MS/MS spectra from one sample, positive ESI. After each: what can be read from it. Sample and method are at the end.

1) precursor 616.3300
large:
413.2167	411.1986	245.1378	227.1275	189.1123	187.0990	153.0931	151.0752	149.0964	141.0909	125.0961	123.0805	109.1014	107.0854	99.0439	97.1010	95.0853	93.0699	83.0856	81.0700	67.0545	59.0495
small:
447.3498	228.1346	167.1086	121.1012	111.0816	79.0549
Small ions: 149.0964 C10H13O+, 121.1012 C9H13+, 109.1014 C8H13+, 107.0854 C8H11+, 97.1010 C7H13+, 95.0853 C7H11+, 93.0699 C7H9+, 83.0856 C6H11+, 81.0700 C6H9+, 79.0549 C6H7+, 67.0545 C5H7+, 59.0495 C3H7O+. Formula candidates: C30H50NO12+ (score 0.15, explains 95%). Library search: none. Retention time: 4.6 min.

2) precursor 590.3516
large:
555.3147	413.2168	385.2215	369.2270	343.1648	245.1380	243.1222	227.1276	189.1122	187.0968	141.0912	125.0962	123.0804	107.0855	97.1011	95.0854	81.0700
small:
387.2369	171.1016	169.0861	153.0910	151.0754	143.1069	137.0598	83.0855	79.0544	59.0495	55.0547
Tentative composition C29H52NO11+. (p = 0.67). Retention time: 4.6 min.
Peak formulas, by exact mass: 55.0547 C4H7+ | 59.0495 C3H7O+ | 79.0544 C6H7+ | 81.0700 C6H9+ | 83.0855 C6H11+ | 95.0854 C7H11+ | 97.1011 C7H13+ | 107.0855 C8H11+ | 137.0598 C8H9O2+ | 141.0912 C8H13O2+ | 143.1069 C8H15O2+ | 151.0754 C9H11O2+ | 153.0910 C9H13O2+ | 169.0861 C9H13O3+ | 171.1016 C9H15O3+ | 187.0968 C9H15O4+ | 189.1122 C9H17O4+ | 227.1276 C12H19O4+ | 243.1222 C12H19O5+ | 245.1380 C12H21O5+ | 369.2270 C20H33O6+ | 385.2215 C20H33O7+ | 387.2369 C20H35O7+ | 413.2168 C21H33O8+ | 555.3147 C29H47O10+

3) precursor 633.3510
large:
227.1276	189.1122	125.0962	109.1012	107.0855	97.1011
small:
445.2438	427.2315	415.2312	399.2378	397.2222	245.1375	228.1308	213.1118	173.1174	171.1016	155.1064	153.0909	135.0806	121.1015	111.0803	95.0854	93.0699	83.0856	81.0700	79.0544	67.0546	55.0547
Small ions: 121.1015 C9H13+, 109.1012 C8H13+, 107.0855 C8H11+, 97.1011 C7H13+, 95.0854 C7H11+, 93.0699 C7H9+, 83.0856 C6H11+, 81.0700 C6H9+, 79.0544 C6H7+, 67.0546 C5H7+, 55.0547 C4H7+. Formula candidates: C31H53O13+ (score 0.09, explains 96%). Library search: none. Retention time: 4.6 min.

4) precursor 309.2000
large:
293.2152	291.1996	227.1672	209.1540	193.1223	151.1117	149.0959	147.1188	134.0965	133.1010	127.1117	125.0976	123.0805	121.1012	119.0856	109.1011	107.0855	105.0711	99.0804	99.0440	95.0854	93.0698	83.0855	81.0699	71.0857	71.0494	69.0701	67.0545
Small ions: 134.0965 C9H12N+, 133.1010 C10H13+, 121.1012 C9H13+, 119.0856 C9H11+, 109.1011 C8H13+, 107.0855 C8H11+, 95.0854 C7H11+, 93.0698 C7H9+, 83.0855 C6H11+, 81.0699 C6H9+, 71.0857 C5H11+, 71.0494 C4H7O+, 69.0701 C5H9+, 67.0545 C5H7+. No confident formula. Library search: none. Retention time: 4.6 min.

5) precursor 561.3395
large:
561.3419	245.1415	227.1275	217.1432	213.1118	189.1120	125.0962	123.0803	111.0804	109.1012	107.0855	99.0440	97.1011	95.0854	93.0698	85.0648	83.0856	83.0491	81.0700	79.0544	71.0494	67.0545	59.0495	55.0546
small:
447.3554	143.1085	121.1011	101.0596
Small ions: 121.1011 C9H13+, 109.1012 C8H13+, 107.0855 C8H11+, 97.1011 C7H13+, 95.0854 C7H11+, 93.0698 C7H9+, 83.0856 C6H11+, 81.0700 C6H9+, 79.0544 C6H7+, 71.0494 C4H7O+, 67.0545 C5H7+, 59.0495 C3H7O+, 55.0546 C4H7+. Formula candidates: C32H49O8+ (score 0.17, explains 96%). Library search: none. Retention time: 4.6 min.

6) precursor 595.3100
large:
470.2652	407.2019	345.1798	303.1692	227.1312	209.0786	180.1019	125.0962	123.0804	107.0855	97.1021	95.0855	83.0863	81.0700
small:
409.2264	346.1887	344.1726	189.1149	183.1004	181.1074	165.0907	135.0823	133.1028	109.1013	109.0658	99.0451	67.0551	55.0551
Ion C29H48NaO11+, likely [M+Na]+ of C29H48O11; structure open. Another ion of the same compound would help confirm this. (p = 0.75). Retention time: 4.6 min.
Peak formulas, by exact mass: 55.0551 C4H7+ | 67.0551 C5H7+ | 81.0700 C6H9+ | 83.0863 C6H11+ | 95.0855 C7H11+ | 97.1021 C7H13+ | 99.0451 C5H7O2+ | 107.0855 C8H11+ | 109.1013 C8H13+ | 165.0907 C10H13O2+ | 183.1004 C10H15O3+ | 209.0786 C9H14NaO4+ | 407.2019 C20H32NaO7+

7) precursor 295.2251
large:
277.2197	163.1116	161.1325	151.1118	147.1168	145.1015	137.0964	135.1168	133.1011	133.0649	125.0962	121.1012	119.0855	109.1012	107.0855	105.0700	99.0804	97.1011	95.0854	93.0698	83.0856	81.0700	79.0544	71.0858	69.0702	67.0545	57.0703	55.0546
Ion C18H31O3+, likely [M+H]+ of C18H30O3; structure open. (p = 0.90). Retention time: 4.6 min.
Peak formulas, by exact mass: 55.0546 C4H7+ | 57.0703 C4H9+ | 67.0545 C5H7+ | 69.0702 C5H9+ | 71.0858 C5H11+ | 79.0544 C6H7+ | 81.0700 C6H9+ | 83.0856 C6H11+ | 93.0698 C7H9+ | 95.0854 C7H11+ | 97.1011 C7H13+ | 99.0804 C6H11O+ | 105.0700 C8H9+ | 107.0855 C8H11+ | 109.1012 C8H13+ | 119.0855 C9H11+ | 121.1012 C9H13+ | 133.0649 C9H9O+ | 133.1011 C10H13+ | 135.1168 C10H15+ | 137.0964 C9H13O+ | 145.1015 C11H13+ | 147.1168 C11H15+ | 151.1118 C10H15O+ | 161.1325 C12H17+ | 163.1116 C11H15O+

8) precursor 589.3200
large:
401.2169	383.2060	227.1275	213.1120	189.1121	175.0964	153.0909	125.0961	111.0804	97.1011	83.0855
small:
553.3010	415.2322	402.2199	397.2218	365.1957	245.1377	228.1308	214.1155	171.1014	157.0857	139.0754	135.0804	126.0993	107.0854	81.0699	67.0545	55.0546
Tentative composition C29H49O12+. Retention time: 4.6 min.
Peak formulas, by exact mass: 55.0546 C4H7+ | 67.0545 C5H7+ | 81.0699 C6H9+ | 83.0855 C6H11+ | 97.1011 C7H13+ | 107.0854 C8H11+ | 111.0804 C7H11O+ | 135.0804 C9H11O+ | 139.0754 C8H11O2+ | 153.0909 C9H13O2+ | 157.0857 C8H13O3+ | 171.1014 C9H15O3+ | 175.0964 C8H15O4+ | 189.1121 C9H17O4+ | 213.1120 C11H17O4+ | 227.1275 C12H19O4+ | 245.1377 C12H21O5+ | 365.1957 C20H29O6+ | 383.2060 C20H31O7+ | 397.2218 C21H33O7+ | 401.2169 C20H33O8+ | 415.2322 C21H35O8+ | 553.3010 C29H45O10+

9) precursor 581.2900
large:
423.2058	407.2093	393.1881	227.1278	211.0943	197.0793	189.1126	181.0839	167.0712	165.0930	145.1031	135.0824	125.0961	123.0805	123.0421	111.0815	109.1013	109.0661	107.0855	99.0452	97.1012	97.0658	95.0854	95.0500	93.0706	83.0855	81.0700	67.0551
Small ions: 167.0712 C9H11O3+, 109.1013 C8H13+, 107.0855 C8H11+, 97.1012 C7H13+, 95.0854 C7H11+, 95.0500 C6H7O+, 93.0706 C7H9+, 83.0855 C6H11+, 81.0700 C6H9+, 67.0551 C5H7+. No confident formula. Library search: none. Retention time: 4.6 min.

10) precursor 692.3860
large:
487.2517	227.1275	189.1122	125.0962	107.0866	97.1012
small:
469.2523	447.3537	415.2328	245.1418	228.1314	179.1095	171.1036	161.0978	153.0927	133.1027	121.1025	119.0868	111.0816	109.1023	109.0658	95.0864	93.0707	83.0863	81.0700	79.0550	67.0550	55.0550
Ion C33H58NO14+, likely [M+NH4]+ of C33H54O14; structure open. This scan alone may not settle the call. (p = 0.76). Retention time: 4.6 min.
Peak formulas, by exact mass: 55.0550 C4H7+ | 67.0550 C5H7+ | 79.0550 C6H7+ | 81.0700 C6H9+ | 83.0863 C6H11+ | 93.0707 C7H9+ | 95.0864 C7H11+ | 97.1012 C7H13+ | 109.0658 C7H9O+ | 171.1036 C12H13N+• | 189.1122 C9H17O4+ | 227.1275 C12H19O4+ | 245.1418 C15H19NO2+• | 415.2328 C21H35O8+ | 487.2517 C24H39O10+

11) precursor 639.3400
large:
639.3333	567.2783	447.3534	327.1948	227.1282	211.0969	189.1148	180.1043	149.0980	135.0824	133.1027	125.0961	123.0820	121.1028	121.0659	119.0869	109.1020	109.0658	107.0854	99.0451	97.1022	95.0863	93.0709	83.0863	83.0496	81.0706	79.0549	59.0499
Small ions: 109.1020 C8H13+, 107.0854 C8H11+, 97.1022 C7H13+, 95.0863 C7H11+, 93.0709 C7H9+, 83.0863 C6H11+, 83.0496 C5H7O+, 81.0706 C6H9+, 79.0549 C6H7+, 59.0499 C3H7O+. No confident formula. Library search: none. Retention time: 4.6 min.

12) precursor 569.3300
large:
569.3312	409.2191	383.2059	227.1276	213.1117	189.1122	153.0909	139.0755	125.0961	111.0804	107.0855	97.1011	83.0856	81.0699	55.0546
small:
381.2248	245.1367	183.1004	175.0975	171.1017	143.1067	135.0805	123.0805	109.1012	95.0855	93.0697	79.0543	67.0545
Tentative composition C28H50NaO10+. Retention time: 4.6 min.
Peak formulas, by exact mass: 55.0546 C4H7+ | 67.0545 C5H7+ | 79.0543 C6H7+ | 81.0699 C6H9+ | 83.0856 C6H11+ | 93.0697 C7H9+ | 95.0855 C7H11+ | 97.1011 C7H13+ | 107.0855 C8H11+ | 109.1012 C8H13+ | 111.0804 C7H11O+ | 135.0805 C9H11O+ | 139.0755 C8H11O2+ | 143.1067 C8H15O2+ | 153.0909 C9H13O2+ | 171.1017 C9H15O3+ | 175.0975 C8H15O4+ | 183.1004 C10H15O3+ | 189.1122 C9H17O4+ | 213.1117 C11H17O4+ | 227.1276 C12H19O4+ | 409.2191 C20H34NaO7+ | 569.3312 C28H50NaO10+ (precursor)

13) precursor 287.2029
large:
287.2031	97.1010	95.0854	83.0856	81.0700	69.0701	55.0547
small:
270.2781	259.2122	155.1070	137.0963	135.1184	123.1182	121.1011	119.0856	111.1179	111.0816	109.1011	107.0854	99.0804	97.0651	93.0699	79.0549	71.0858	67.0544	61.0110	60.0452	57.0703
Small ions: 155.1070 C9H15O2+, 109.1011 C8H13+, 97.1010 C7H13+, 97.0651 C6H9O+, 95.0854 C7H11+, 83.0856 C6H11+, 81.0700 C6H9+, 79.0549 C6H7+, 71.0858 C5H11+, 69.0701 C5H9+, 67.0544 C5H7+, 60.0452 C2H6NO+, 57.0703 C4H9+, 55.0547 C4H7+. No confident formula. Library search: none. Retention time: 4.7 min.

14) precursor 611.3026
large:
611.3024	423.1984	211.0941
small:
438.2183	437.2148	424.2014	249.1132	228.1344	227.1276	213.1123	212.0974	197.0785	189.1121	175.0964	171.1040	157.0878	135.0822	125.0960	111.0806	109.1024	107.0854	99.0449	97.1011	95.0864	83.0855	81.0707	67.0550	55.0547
Tentative composition C29H48NaO12+. Retention time: 4.7 min.
Peak formulas, by exact mass: 55.0547 C4H7+ | 67.0550 C5H7+ | 81.0707 C6H9+ | 83.0855 C6H11+ | 95.0864 C7H11+ | 97.1011 C7H13+ | 99.0449 C5H7O2+ | 107.0854 C8H11+ | 111.0806 C7H11O+ | 175.0964 C8H15O4+ | 189.1121 C9H17O4+ | 197.0785 C8H14NaO4+ | 211.0941 C9H16NaO4+ | 213.1123 C11H17O4+ | 227.1276 C12H19O4+ | 249.1132 C14H17O4+ | 611.3024 C29H48NaO12+ (precursor)

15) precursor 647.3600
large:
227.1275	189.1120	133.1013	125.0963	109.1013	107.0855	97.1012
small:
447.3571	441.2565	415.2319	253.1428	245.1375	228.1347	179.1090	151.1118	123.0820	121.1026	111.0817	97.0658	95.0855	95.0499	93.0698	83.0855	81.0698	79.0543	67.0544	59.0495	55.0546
Tentative composition C32H55O13+. Another ion of the same compound would help confirm this. (p = 0.81). Retention time: 4.7 min.
Peak formulas, by exact mass: 55.0546 C4H7+ | 59.0495 C3H7O+ | 67.0544 C5H7+ | 79.0543 C6H7+ | 81.0698 C6H9+ | 83.0855 C6H11+ | 93.0698 C7H9+ | 95.0499 C6H7O+ | 95.0855 C7H11+ | 97.0658 C6H9O+ | 97.1012 C7H13+ | 107.0855 C8H11+ | 109.1013 C8H13+ | 133.1013 C10H13+ | 151.1118 C10H15O+ | 189.1120 C9H17O4+ | 227.1275 C12H19O4+ | 245.1375 C12H21O5+ | 253.1428 C14H21O4+ | 415.2319 C21H35O8+

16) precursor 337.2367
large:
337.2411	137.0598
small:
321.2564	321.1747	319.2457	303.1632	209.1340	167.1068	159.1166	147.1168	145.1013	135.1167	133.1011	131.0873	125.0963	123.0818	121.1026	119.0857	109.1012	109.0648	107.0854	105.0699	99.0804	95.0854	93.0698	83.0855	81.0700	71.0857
Small ions: 159.1166 C12H15+, 147.1168 C11H15+, 145.1013 C11H13+, 135.1167 C10H15+, 133.1011 C10H13+, 119.0857 C9H11+, 109.1012 C8H13+, 107.0854 C8H11+, 105.0699 C8H9+, 95.0854 C7H11+, 93.0698 C7H9+, 83.0855 C6H11+, 81.0700 C6H9+, 71.0857 C5H11+. Formula candidates: C20H33O4+ (score 0.22, explains 71%). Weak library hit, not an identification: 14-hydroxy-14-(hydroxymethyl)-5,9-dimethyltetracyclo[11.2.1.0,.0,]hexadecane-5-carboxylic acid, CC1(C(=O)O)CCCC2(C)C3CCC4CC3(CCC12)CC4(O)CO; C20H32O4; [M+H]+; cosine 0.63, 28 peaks. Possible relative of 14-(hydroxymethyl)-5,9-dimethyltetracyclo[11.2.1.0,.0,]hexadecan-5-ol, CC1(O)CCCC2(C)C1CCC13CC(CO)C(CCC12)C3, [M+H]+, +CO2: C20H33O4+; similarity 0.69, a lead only. Retention time: 4.7 min.

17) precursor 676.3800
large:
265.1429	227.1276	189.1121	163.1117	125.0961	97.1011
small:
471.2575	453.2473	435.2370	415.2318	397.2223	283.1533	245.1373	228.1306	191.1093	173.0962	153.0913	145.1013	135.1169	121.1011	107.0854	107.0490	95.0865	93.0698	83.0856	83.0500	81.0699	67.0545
Small ions: 145.1013 C11H13+, 135.1169 C10H15+, 121.1011 C9H13+, 107.0854 C8H11+, 97.1011 C7H13+, 95.0865 C7H11+, 93.0698 C7H9+, 83.0856 C6H11+, 83.0500 C5H7O+, 81.0699 C6H9+, 67.0545 C5H7+. No confident formula. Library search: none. Retention time: 4.7 min.

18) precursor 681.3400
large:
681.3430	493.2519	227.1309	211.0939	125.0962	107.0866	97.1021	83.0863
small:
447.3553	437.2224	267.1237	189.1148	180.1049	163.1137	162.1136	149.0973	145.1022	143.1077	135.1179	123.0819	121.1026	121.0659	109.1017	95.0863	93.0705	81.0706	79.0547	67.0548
Small ions: 109.1017 C8H13+, 97.1021 C7H13+, 95.0863 C7H11+, 93.0705 C7H9+, 83.0863 C6H11+, 81.0706 C6H9+, 79.0547 C6H7+, 67.0548 C5H7+. No confident formula. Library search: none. Retention time: 4.7 min.

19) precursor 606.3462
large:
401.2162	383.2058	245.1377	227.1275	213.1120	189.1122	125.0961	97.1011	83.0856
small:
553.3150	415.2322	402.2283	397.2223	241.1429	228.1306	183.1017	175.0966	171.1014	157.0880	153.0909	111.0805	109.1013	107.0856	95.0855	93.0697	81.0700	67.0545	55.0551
Tentative composition C29H52NO12+. Retention time: 4.7 min.
Peak formulas, by exact mass: 55.0551 C4H7+ | 67.0545 C5H7+ | 81.0700 C6H9+ | 83.0856 C6H11+ | 93.0697 C7H9+ | 95.0855 C7H11+ | 97.1011 C7H13+ | 107.0856 C8H11+ | 109.1013 C8H13+ | 111.0805 C7H11O+ | 153.0909 C9H13O2+ | 171.1014 C9H15O3+ | 175.0966 C8H15O4+ | 183.1017 C10H15O3+ | 189.1122 C9H17O4+ | 213.1120 C11H17O4+ | 227.1275 C12H19O4+ | 241.1429 C13H21O4+ | 245.1377 C12H21O5+ | 383.2058 C20H31O7+ | 397.2223 C21H33O7+ | 401.2162 C20H33O8+ | 415.2322 C21H35O8+

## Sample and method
Species: Homo sapiens
Mass spectrometer: Q Exactive
Preparation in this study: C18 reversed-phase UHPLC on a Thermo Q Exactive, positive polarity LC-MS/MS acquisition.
Material: feces
Method: C18 RP-UHPLC, positive mode, Q Exactive
Project: ONR HumanStudy
